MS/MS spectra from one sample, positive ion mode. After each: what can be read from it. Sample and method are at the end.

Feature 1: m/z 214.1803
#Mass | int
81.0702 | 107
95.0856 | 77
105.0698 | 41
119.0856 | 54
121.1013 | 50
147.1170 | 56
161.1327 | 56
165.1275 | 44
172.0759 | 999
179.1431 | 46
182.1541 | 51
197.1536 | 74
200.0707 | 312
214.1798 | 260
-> Composition C12H24NO2+; not identified further. RT 7.8 min.

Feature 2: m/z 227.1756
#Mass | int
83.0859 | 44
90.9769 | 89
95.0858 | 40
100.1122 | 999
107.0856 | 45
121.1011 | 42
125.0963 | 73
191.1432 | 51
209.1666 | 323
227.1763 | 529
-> Tentatively 1,8-diazacyclotetradecane-2,7-dione, O=C1CCCCC(=O)NCCCCCCN1 (C12H22N2O2, [M+H]+). Confidence 0.62. RT 7.8 min.
Chance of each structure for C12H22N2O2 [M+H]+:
1,8-diazacyclotetradecane-2,7-dione, O=C1CCCCC(=O)NCCCCCCN1, p=0.62
none of these, p=0.38

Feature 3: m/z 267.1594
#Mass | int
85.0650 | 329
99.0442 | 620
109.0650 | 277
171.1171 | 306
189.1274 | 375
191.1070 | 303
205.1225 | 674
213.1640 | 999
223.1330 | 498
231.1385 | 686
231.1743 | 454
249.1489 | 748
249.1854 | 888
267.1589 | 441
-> Neutral losses: H2O to 249.1489, 2 H2O to 231.1385. Fragments: 249.1489 C15H21O3+, 231.1385 C15H19O2+. Composition C15H23O4+; not identified further. Confidence 1.00. RT 7.8 min.

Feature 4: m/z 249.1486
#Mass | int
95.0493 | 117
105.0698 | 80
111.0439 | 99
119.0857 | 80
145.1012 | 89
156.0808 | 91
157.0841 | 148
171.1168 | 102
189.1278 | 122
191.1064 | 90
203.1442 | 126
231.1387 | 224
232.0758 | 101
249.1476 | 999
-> Neutral losses: H2O to 231.1387, CH2O2 to 203.1442, C2H4O2 to 189.1278. Ion C15H21O3+, likely [M+H]+ of C15H20O3; structure open. Confidence 0.80. RT 7.8 min.

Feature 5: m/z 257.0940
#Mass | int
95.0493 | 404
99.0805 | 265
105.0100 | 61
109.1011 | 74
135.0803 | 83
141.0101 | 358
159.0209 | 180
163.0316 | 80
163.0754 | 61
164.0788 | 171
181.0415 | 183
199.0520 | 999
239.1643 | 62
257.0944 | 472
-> Small ions: 135.0803 C9H11O+, 109.1011 C8H13+, 99.0805 C6H11O+, 95.0493 C6H7O+. Tentative formulas, best first: C12H18O4P+ (score 0.24, explains 81%); C13H18ClO3+ (score 0.10, explains 85%). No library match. RT 7.8 min.

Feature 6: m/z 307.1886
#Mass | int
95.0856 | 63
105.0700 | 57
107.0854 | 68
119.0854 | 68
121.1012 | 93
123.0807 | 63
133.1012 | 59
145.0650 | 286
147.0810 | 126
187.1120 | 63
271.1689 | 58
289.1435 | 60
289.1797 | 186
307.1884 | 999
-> Best ion formula, uncertain: C16H28NaO4+. Another ion of the same compound would help confirm this. Confidence 0.52. RT 7.8 min.

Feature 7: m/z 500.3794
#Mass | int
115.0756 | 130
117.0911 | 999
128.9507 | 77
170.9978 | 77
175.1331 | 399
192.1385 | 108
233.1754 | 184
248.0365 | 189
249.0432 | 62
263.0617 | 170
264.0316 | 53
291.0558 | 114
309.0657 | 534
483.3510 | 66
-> [M+NH4]+ of C24H50O9; probably PPG (8), CC(O)COC(C)COC(C)COC(C)COC(C)COC(C)COC(C)COC(C)CO or a near isomer. Confidence 0.81. RT 7.9 min.
Chance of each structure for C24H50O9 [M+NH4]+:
PPG (8), CC(O)COC(C)COC(C)COC(C)COC(C)COC(C)COC(C)COC(C)CO, p=0.39
none of these, p=0.61

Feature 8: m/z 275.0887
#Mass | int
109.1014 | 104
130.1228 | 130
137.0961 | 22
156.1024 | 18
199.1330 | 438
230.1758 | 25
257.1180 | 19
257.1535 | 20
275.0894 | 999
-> Composition C13H16NaO5+; not identified further. Another ion of the same compound would help confirm this. RT 8.0 min.

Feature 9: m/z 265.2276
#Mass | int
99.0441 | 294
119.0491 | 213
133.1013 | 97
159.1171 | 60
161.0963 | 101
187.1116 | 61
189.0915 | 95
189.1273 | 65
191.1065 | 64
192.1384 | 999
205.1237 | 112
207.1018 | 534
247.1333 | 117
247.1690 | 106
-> Best ion formula, uncertain: C16H29N2O+. The call may need more than this one scan. RT 8.1 min.

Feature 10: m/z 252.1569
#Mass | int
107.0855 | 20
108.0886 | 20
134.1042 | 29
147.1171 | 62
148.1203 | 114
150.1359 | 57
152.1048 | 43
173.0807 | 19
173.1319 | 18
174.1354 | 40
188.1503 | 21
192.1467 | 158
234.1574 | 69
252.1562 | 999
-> Composition C12H23NNaO3+; not identified further. Another ion of the same compound would help confirm this. RT 8.1 min.

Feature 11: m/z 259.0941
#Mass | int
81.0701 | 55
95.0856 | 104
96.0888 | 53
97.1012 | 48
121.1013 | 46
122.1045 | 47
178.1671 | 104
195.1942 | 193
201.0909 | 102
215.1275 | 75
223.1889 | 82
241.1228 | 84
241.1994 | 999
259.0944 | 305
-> Assigned ions: 201.0909 C13H13O2+, 95.0856 C7H11+. Ion C13H16NaO4+, likely [M+Na]+ of C13H16O4; structure open. Some main peaks are unassigned, so the spectrum may be mixed. RT 8.2 min.

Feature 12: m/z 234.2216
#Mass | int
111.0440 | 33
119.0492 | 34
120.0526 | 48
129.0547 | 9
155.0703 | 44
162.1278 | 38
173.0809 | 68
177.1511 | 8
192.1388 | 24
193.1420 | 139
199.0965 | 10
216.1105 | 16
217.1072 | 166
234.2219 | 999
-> Small ions: 162.1278 C11H16N+. Formula: undetermined. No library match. RT 8.2 min.

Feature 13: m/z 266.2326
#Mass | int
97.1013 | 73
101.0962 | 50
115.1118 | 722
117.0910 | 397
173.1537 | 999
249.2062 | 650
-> Neutral losses: NH3 to 249.2062. Likely Tri(propylene glycol) butyl ether, CCCCOCC(C)OCC(C)OCC(C)O (C13H28O4, [M+NH4]+). Confidence 0.71. RT 8.2 min.
Chance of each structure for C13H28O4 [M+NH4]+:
Tri(propylene glycol) butyl ether, CCCCOCC(C)OCC(C)OCC(C)O, p=0.71
3-[3-(3-butoxypropoxy)propoxy]propan-1-ol, CCCCOCCCOCCCOCCCO, p=0.08
none of these, p=0.21

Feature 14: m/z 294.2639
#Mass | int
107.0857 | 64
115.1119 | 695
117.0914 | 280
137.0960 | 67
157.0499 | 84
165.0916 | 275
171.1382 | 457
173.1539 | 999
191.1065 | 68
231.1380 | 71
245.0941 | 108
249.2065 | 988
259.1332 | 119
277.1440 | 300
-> Neutral losses: C2H7N to 249.2065. Fragments: 249.2065 C13H29O4+, 137.0960 C9H13O+, 117.0914 C6H13O2+, 115.1119 C7H15O+, 107.0857 C8H11+. Ion C15H36NO4+, likely [M+NH4]+ of C15H32O4; structure open. Some main peaks are unassigned, so the spectrum may be mixed. RT 8.2 min.

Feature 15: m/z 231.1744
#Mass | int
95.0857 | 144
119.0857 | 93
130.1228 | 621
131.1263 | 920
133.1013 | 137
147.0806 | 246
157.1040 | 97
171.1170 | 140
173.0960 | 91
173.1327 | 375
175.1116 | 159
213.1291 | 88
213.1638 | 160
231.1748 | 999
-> Neutral losses: H2O to 213.1638, C4H8 to 175.1116. Composition C16H23O+; not identified further. RT 8.3 min.

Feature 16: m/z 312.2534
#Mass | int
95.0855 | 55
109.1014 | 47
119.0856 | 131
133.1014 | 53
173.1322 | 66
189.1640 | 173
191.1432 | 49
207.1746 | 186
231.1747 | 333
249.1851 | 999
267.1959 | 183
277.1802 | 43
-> Neutral losses: C2H7N to 267.1959. Main product ions: 267.1959 C16H27O3+, 249.1851 C16H25O2+, 231.1747 C16H23O+, 207.1746 C14H23O+. Ion C18H34NO3+, likely [M+NH4]+ of C18H30O3; structure open. Confidence 0.85. RT 8.3 min.

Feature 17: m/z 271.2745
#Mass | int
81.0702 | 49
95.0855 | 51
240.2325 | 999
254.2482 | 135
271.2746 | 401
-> Neutral losses: NH3 to 254.2482, CH5N to 240.2325. Main product ions: 254.2482 C16H32NO+, 240.2325 C15H30NO+, 95.0855 C7H11+, 81.0702 C6H9+. Tentatively N-[3-(methylamino)propyl]dodecanamide, CCCCCCCCCCCC(=O)NCCCNC or a related isomer (C16H34N2O, [M+H]+). Confidence 0.63. RT 8.4 min.
Chance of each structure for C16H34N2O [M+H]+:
N-[3-(methylamino)propyl]dodecanamide, CCCCCCCCCCCC(=O)NCCCNC, p=0.63
none of these, p=0.37

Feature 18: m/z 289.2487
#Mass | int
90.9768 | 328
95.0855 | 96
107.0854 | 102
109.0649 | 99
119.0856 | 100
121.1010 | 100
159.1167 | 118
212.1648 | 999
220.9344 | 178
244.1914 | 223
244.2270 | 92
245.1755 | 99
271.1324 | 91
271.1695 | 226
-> Neutral losses: C2H7N to 244.1914. Best ion formula, uncertain: C15H33N2O3+. Confidence 0.76. RT 8.4 min.

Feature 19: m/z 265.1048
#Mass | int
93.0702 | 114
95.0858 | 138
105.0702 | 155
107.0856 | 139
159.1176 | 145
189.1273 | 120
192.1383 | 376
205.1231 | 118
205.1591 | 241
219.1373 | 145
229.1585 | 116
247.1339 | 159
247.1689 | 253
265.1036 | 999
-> Composition C12H18NaO5+; not identified further. Another ion of the same compound would help confirm this. RT 8.5 min.

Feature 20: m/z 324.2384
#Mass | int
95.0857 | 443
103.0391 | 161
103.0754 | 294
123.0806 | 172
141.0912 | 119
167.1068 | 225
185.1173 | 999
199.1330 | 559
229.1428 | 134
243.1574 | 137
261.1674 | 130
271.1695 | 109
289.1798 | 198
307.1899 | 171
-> Fragments: 167.1068 C10H15O2+, 123.0806 C8H11O+, 103.0754 C5H11O2+, 95.0857 C7H11+. Ion C15H34NO6+, likely [M+NH4]+ of C15H30O6; structure open. Some main peaks are unassigned, so the spectrum may be mixed. RT 8.5 min.

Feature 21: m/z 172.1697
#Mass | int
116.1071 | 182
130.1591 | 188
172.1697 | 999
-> Neutral losses: C2H2O to 130.1591, C4H8 to 116.1071. Ion C10H22NO+, likely [M+H]+ of C10H21NO; structure open. Confidence 0.99. RT 8.5 min.
Chance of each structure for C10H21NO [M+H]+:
N,N-Dibutylacetamide, CCCCN(CCCC)C(C)=O, p=0.39
none of these, p=0.61

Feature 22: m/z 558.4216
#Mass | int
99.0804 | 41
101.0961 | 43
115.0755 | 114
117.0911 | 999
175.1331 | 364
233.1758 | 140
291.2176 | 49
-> Tentatively PPG (9), CC(O)COC(C)COC(C)COC(C)COC(C)COC(C)COC(C)COC(C)COC(C)CO (C27H56O10, [M+NH4]+). Class: Organooxygen compounds. Confidence 0.67. RT 8.5 min.
Chance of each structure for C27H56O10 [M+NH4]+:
PPG (9), CC(O)COC(C)COC(C)COC(C)COC(C)COC(C)COC(C)COC(C)COC(C)CO, p=0.67
none of these, p=0.33

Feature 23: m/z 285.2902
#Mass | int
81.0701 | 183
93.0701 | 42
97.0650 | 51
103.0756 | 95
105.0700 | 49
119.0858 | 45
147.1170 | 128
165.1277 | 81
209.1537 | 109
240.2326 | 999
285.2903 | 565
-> Neutral losses: C2H7N to 240.2326. [M+H]+ of C17H36N2O; probably N-[3-(Dimethylamino)propyl]dodecanamide, CCCCCCCCCCCC(=O)NCCCN(C)C or a near isomer. Confidence 0.77. RT 8.6 min.
Chance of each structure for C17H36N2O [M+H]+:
N-[3-(Dimethylamino)propyl]dodecanamide, CCCCCCCCCCCC(=O)NCCCN(C)C, p=0.28
none of these, p=0.72

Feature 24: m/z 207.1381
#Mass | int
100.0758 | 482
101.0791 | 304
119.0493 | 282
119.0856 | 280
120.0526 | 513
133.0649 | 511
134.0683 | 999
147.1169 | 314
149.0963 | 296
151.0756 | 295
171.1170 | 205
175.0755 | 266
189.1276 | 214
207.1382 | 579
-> Neutral losses: H2O to 189.1276, 2 H2O to 171.1170, C4H8 to 151.0756, C2H4O2 to 147.1169. Ion C13H19O2+, likely [M+H]+ of C13H18O2; structure open. Confidence 0.87. RT 8.6 min.

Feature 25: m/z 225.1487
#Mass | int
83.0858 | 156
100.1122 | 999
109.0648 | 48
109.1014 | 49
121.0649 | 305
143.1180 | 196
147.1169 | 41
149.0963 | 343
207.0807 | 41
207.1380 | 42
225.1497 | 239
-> Composition C13H21O3+; not identified further. This scan alone may not settle the call. RT 8.6 min.

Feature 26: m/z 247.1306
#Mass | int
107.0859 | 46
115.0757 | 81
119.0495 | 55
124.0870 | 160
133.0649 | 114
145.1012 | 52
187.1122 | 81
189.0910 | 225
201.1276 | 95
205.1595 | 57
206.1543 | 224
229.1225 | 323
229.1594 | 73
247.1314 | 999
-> Composition C13H20NaO3+; not identified further. Another ion of the same compound would help confirm this. RT 8.6 min.

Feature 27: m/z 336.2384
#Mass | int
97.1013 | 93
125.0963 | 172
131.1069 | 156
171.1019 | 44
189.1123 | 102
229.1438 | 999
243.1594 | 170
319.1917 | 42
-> Main product ions: 243.1594 C13H23O4+, 131.1069 C7H15O2+, 125.0963 C8H13O+. Ion C16H34NO6+, likely [M+NH4]+ of C16H30O6; structure open. Some main peaks are unassigned, so the spectrum may be mixed. RT 8.6 min.

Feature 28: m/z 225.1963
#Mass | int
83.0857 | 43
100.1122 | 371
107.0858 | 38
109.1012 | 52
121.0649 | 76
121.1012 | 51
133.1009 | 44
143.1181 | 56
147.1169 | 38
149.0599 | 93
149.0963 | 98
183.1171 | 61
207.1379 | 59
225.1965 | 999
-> Tentatively Dicyclohexylurea, O=C(NC1CCCCC1)NC1CCCCC1 or a related isomer (C13H24N2O, [M+H]+). Confidence 0.63. RT 8.6 min.
Chance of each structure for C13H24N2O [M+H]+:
Dicyclohexylurea, O=C(NC1CCCCC1)NC1CCCCC1, p=0.13
none of these, p=0.87

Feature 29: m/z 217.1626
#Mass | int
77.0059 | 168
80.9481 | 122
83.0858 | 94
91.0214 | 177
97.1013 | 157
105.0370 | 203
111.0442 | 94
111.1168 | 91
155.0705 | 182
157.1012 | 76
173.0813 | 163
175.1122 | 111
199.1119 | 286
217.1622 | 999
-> Best ion formula, uncertain: C12H25OS+. The call may need more than this one scan. RT 8.8 min.

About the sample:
Source given for the study: environmental samples
Acquired on: Q Exactive
This injection: material: reef water dissolved organic matter; setting: coral reef
Project: Moorea2021 Diel PearlJam Recharge
MassIVE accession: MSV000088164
